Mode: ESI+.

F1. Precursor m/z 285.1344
<110.0716, 8> (C5H8N3+)|<116.0340, 1>|<116.0709, 22> (C5H10NO2+)|<117.0665, 1> (C4H9N2O2+)|<120.0802, 2> (C8H10N+)|<127.0867, 4> (C6H11N2O+)|<129.1009, 1>|<130.0652, 1>|<143.1189, 4>|<155.0824, 7> (C7H11N2O2+)|<166.0593, 3> (C7H8N3O2+)|<167.0568, 1> (C6H7N4O2+)|<171.1150, 5> (C13H15+)|<212.1181, 5> (C13H14N3+ loss of C2H3NO2)|<229.1548, 3>|<240.1189, 1>|<240.1704, 1>|<257.1390, 5> (C14H17N4O+ loss of CO)|<258.1376, 1>|<268.1106, 2> (C15H14N3O2+ loss of NH3)|<268.1648, 1>|<285.1352, 100> (precursor)
Tentatively CYCLO(-HIS-PHE), O=C1NC(Cc2cnc[nH]2)C(=O)NC1Cc1ccccc1 or a related isomer (C15H16N4O2, [M+H]+). (p = 0.60). RT = 1.0 min.
Candidates, with the chance of each: CYCLO(-HIS-PHE), O=C1NC(Cc2cnc[nH]2)C(=O)NC1Cc1ccccc1 as [M+H]+: 0.60; Phe-his, NC(Cc1ccccc1)C(=O)NC(Cc1cnc[nH]1)C(=O)O as [M+H-H2O]+: 0.03; not listed: 0.37

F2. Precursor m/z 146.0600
<91.0568, 2>|<92.0066, 1>|<118.0665, 17> (C8H8N+ loss of CO)|<118.1003, 1>|<119.0709, 2>|<122.0219, 1>|<129.0479, 3>|<146.0601, 100> (precursor)
The ion is C9H8NO+. A better scan would help confirm this. (p = 0.98). RT = 1.0 min

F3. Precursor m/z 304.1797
<86.0965, 3> (C5H12N+)|<136.0754, 4> (C8H10NO+)|<145.0974, 2> (C6H13N2O2+)|<159.1139, 4> (C7H15N2O2+)|<172.1117, 2> (C12H14N+)|<173.0889, 4>|<175.0844, 3>|<185.1652, 10>|<186.1696, 2>|<187.1082, 8>|<189.1223, 3>|<205.0898, 2>|<213.1613, 15>|<214.1632, 4>|<217.1350, 6> (C13H17N2O+ loss of C2H5N3O)|<244.1674, 3>|<245.1273, 39> (C14H17N2O2+ loss of CH5N3)|<246.1303, 4>|<267.1079, 2>|<287.1572, 4>|<302.2067, 4>|<304.1760, 100> (precursor)
Ion C15H22N5O2+, likely [M+H]+ of C15H21N5O2; structure open. (p = 0.76). RT = 1.0 min.
Candidates for C15H21N5O2 [M+H]+, with the chance of each: N=C(N)NCCCC1NC(=O)C(Cc2ccccc2)NC1=O: 0.43; not listed: 0.57

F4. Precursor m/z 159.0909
<93.0595, 1>|<109.8866, 1>|<115.0567, 2>|<122.0119, 1>|<130.0613, 2>|<132.0810, 9> (C9H10N+ loss of HCN)|<133.0856, 1>|<157.0649, 1>|<159.0914, 100> (precursor)
Ion C10H11N2+, likely [M+H]+ of C10H10N2; structure open. A better scan would help confirm this. (p = 0.76). RT = 1.0 min.
Candidates for C10H10N2 [M+H]+, with the chance of each: 1,2,3,4-tetrahydropyrrolo[2,3-b]indole, c1ccc2c3c([nH]c2c1)NCC3: 0.31; 2-(1H-indol-3-yl)ethanimine, N=CCc1c[nH]c2ccccc12: 0.05; not listed: 0.64

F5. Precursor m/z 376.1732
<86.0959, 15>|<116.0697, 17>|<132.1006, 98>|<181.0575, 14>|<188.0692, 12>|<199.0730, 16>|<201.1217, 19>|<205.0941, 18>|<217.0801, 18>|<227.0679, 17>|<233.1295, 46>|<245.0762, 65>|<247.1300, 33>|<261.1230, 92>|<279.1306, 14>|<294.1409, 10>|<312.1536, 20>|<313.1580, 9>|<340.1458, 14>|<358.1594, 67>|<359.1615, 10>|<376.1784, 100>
Mass differences fit C5H7NO3 to 247.1300. Small ions: 116.0697 C5H10NO2+, 86.0959 C5H12N+. Ranked ion formulas (unconfirmed): C15H26N3O8+ (97% of fragment height). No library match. RT = 1.1 min

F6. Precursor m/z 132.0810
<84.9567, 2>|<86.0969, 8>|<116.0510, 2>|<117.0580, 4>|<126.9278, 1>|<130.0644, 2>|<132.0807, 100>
The ion is C9H10N+. RT = 1.1 min

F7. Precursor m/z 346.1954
<86.0972, 30> (C5H12N+)|<106.0527, 10>|<116.0699, 27> (C5H10NO2+)|<118.0852, 58> (C5H12NO2+)|<183.1127, 52> (C9H15N2O2+)|<184.1102, 11> (C13H14N+)|<199.1059, 13> (C9H15N2O3+)|<201.1215, 100> (C9H17N2O3+)|<205.0961, 36>|<211.1109, 16>|<215.1381, 20> (C10H19N2O3+)|<217.0836, 12>|<229.1173, 69> (C10H17N2O4+)|<230.1171, 17> (C14H16NO2+)|<233.0995, 27> (C10H17O6+)|<244.1305, 32> (C10H18N3O4+)|<262.1407, 12>|<328.1810, 21>|<329.1872, 13>|<344.1708, 28>|<344.1917, 27>|<346.1969, 54> (precursor)
Tentatively Glu-Val-Val, CC(C)C(NC(=O)C(NC(=O)C(N)CCC(=O)O)C(C)C)C(=O)O or a related isomer (C15H27N3O6, [M+H]+). (p = 0.50). RT = 1.1 min.
Candidates for C15H27N3O6 [M+H]+, with the chance of each: Glu-Val-Val, CC(C)C(NC(=O)C(NC(=O)C(N)CCC(=O)O)C(C)C)C(=O)O: 0.36; not listed: 0.64

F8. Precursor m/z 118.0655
<91.0537, 4> (C7H7+ loss of HCN)|<99.8860, 2>|<118.0650, 100> (precursor)
Ion formula probably C8H8N+. (p = 0.55). RT = 1.1 min

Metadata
Species: Staphylococcus warneri
Mass spectrometer: maXis
Extract: methanol
Setting: healthy human skin isolate
Medium: Tryptic Soy Broth
Material: bacterial culture supernatant extract
Data set: Staphylococcus healthy skin isolates
Repository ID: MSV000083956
